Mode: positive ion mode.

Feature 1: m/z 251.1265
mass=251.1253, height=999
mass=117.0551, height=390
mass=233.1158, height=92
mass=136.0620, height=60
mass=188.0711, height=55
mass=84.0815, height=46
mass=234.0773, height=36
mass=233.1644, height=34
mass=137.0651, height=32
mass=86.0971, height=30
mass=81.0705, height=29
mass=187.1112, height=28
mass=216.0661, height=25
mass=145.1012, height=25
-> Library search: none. No formula scored well. Neutral losses: H2O to 233.1158. Low-mass fragments fit 145.1012 C11H13+, 136.0620 C5H6N5+, 117.0551 C5H9O3+, 86.0971 C5H12N+, 84.0815 C5H10N+, 81.0705 C6H9+. RT = 3.6 min

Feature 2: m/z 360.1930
mass=213.1236, height=999 <C10H17N2O3+>
mass=217.1337, height=642 <C13H17N2O+>
mass=120.0811, height=558 <C8H10N+>
mass=245.1286, height=511 <C14H17N2O2+>
mass=116.0710, height=281 <C5H10NO2+>
mass=360.1905, height=191 <C19H26N3O4+ (precursor)>
mass=86.0971, height=58 <C5H12N+>
mass=98.0606, height=56 <C5H8NO+>
-> [M+H]+ of C19H25N3O4; probably Phe-Pro-Pro, NC(Cc1ccccc1)C(=O)N1CCCC1C(=O)N1CCCC1C(=O)O or a near isomer. Likely class: Polypeptides. Confidence 0.73. RT = 3.7 min.
Possible structures for C19H25N3O4 [M+H]+ (probability): Phe-Pro-Pro, NC(Cc1ccccc1)C(=O)N1CCCC1C(=O)N1CCCC1C(=O)O 0.73 | other 0.27

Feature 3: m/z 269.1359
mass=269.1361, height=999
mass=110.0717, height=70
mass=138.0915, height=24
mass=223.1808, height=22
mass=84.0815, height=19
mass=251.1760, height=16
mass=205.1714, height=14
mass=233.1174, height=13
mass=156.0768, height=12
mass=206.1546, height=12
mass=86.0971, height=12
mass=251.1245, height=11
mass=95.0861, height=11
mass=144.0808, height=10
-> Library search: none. No formula scored well. Neutral losses: H2O to 251.1245. Low-mass fragments fit 156.0768 C6H10N3O2+, 144.0808 C10H10N+, 138.0915 C8H12NO+, 110.0717 C5H8N3+, 95.0861 C7H11+. RT = 3.7 min

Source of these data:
Source: Mus musculus
Acquired on: Q Exactive
Preparation in this study: Extraction with Phree phospholipid removal kit; LC-MS/MS on Q Exactive.
Study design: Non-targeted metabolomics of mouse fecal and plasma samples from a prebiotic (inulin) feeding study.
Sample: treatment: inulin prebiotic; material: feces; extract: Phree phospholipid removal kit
Study: Plasma and Fecal Samples
Accession: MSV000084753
